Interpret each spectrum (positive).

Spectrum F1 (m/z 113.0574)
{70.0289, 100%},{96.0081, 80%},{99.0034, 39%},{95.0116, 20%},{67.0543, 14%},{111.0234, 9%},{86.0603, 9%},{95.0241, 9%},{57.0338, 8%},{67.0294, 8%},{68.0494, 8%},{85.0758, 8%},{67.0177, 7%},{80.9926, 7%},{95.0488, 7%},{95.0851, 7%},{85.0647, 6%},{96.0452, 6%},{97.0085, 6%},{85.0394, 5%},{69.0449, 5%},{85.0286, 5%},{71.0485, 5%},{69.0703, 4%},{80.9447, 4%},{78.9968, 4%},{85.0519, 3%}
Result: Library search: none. No formula scored well. By mass alone: 95.0488 C6H7O+, 85.0394 C3H5N2O+, 70.0289 C3H4NO+, 69.0449 C3H5N2+, 68.0494 C4H6N+, 67.0294 C3H3N2+, 67.0177 C4H3O+, 57.0338 C3H5O+. The spectrum may be mixed. RT = 2.2 min Energy setting: 32.

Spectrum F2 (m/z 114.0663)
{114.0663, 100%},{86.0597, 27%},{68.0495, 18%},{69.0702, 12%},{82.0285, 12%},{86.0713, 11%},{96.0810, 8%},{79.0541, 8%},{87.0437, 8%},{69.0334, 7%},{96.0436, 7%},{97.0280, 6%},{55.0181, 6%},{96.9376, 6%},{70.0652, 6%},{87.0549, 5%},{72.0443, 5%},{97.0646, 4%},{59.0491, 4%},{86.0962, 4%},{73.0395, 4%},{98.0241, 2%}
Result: Ion formula C4H8N3O+; adduct and structure open. The spectrum may be mixed. RT = 2.2 min Energy setting: 32.

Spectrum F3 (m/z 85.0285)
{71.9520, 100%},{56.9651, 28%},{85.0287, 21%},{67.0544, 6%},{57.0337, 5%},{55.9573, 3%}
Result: Ion formula C4H5O2+; adduct and structure open. Another ion of the same compound would help confirm this. The spectrum may be mixed. RT = 2.2 min Energy setting: 32.

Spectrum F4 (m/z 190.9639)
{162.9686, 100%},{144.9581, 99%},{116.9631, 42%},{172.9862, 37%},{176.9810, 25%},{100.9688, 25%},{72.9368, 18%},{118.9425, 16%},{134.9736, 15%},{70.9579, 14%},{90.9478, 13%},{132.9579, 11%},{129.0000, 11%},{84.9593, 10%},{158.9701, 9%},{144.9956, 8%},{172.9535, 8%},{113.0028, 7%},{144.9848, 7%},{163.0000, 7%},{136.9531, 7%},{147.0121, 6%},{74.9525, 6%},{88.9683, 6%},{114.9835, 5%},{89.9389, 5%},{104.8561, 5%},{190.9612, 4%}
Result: Likely inorganic or metal-containing ion. The spectrum may be mixed. RT = 2.2 min Energy setting: 32.

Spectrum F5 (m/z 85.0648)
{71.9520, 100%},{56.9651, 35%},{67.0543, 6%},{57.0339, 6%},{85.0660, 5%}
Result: Tentative composition C5H9O+. This spectrum alone may not be enough to confirm it. The spectrum may be mixed. RT = 2.2 min Energy setting: 32.

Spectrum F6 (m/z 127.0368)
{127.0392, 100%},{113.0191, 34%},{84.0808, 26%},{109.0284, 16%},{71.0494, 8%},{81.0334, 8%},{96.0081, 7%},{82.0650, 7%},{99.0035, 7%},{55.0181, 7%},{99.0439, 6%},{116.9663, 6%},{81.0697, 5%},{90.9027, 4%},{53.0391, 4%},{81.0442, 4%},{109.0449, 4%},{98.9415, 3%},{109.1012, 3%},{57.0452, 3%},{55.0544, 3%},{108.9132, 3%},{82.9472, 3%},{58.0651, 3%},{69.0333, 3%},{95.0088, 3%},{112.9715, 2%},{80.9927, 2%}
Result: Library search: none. No formula scored well. By mass alone: 96.0081 C4H2NO2+, 71.0494 C4H7O+, 57.0452 C2H5N2+, 55.0544 C4H7+, 55.0181 C3H3O+. The spectrum may be mixed. RT = 2.2 min Energy setting: 32.

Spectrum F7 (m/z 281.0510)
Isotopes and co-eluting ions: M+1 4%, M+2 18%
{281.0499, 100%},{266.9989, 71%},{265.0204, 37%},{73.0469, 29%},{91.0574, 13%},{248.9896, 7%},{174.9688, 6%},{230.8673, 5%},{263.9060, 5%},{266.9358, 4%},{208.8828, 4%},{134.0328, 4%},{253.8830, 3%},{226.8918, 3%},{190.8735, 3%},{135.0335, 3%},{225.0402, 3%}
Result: Likely siloxane background ion. RT = 2.2 min Energy setting: 32.

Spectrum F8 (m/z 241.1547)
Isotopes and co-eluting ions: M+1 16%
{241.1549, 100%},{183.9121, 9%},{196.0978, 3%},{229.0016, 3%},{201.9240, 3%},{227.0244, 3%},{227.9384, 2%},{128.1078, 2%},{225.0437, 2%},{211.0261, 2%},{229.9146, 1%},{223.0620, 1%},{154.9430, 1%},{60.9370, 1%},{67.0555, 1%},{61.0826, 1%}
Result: Tentative composition C12H21N2O3+. A better scan would help confirm this. RT = 2.3 min Energy setting: 32.

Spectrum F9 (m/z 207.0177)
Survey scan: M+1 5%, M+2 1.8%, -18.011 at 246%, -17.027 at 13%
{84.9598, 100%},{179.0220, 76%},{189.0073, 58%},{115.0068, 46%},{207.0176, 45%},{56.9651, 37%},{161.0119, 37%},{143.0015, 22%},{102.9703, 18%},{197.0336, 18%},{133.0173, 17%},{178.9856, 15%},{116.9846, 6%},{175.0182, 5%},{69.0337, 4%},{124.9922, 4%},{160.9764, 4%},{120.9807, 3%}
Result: Probably not a sample metabolite as such: calcium adduct ion, CaC5H11O6+. RT = 2.3 min Energy setting: 32.

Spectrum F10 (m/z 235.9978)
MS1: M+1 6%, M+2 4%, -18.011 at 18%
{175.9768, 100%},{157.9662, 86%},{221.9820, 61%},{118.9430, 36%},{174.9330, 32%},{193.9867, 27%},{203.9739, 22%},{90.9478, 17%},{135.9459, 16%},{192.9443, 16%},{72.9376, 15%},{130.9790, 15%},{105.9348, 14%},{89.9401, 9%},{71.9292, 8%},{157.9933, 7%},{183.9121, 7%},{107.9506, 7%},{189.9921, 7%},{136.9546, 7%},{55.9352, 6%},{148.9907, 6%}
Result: Likely inorganic or metal-containing ion. RT = 2.3 min Energy setting: 32.

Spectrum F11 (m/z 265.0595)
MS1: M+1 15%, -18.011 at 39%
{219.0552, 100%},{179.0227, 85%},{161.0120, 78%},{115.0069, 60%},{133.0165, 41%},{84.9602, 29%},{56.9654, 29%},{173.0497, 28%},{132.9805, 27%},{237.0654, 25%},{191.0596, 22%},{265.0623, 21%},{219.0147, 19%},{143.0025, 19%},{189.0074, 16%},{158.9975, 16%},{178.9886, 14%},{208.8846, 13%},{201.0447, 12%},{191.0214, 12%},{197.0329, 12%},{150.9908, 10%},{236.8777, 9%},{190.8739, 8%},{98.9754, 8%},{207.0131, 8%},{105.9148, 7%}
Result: Probably not a sample metabolite as such: calcium adduct ion, CaC9H16NO4Na+. RT = 2.3 min Energy setting: 32.

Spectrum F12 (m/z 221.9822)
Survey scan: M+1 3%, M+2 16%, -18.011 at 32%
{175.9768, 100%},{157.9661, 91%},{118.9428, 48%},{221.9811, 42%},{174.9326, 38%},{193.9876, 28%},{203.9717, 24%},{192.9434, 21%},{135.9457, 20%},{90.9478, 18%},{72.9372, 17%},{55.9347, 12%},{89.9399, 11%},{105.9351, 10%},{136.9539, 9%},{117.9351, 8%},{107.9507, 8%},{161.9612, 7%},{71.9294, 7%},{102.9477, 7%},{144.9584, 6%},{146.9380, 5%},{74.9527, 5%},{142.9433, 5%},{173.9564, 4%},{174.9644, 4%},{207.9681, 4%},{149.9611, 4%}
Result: Likely inorganic or metal-containing ion. RT = 2.3 min Energy setting: 32.

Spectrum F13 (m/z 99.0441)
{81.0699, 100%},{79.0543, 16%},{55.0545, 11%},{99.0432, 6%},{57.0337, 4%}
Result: C5H7O2+; most likely C5H6O2 as [M+H]+. No structure assigned. Some main peaks are unassigned, so the spectrum may be mixed. The spectrum may be mixed. RT = 2.3 min Energy setting: 32.

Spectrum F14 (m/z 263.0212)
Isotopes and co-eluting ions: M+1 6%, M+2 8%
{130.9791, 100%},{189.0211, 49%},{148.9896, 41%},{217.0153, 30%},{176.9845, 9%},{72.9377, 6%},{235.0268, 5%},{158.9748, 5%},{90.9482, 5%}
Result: Probably not a sample metabolite as such: iron adduct ion, FeC8H15O6+. RT = 2.3 min Energy setting: 32.

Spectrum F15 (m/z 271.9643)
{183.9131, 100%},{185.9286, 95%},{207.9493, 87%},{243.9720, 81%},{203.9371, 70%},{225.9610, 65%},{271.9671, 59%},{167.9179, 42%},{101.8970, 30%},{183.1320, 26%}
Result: Likely inorganic or metal-containing ion. The spectrum may be mixed. RT = 2.3 min Energy setting: 32.

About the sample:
Source: Homo sapiens
MS platform: Thermo Q Exactive HF-X Orbitrap
Run type: standard
Material: NIST SRM 1950 blood plasma
Run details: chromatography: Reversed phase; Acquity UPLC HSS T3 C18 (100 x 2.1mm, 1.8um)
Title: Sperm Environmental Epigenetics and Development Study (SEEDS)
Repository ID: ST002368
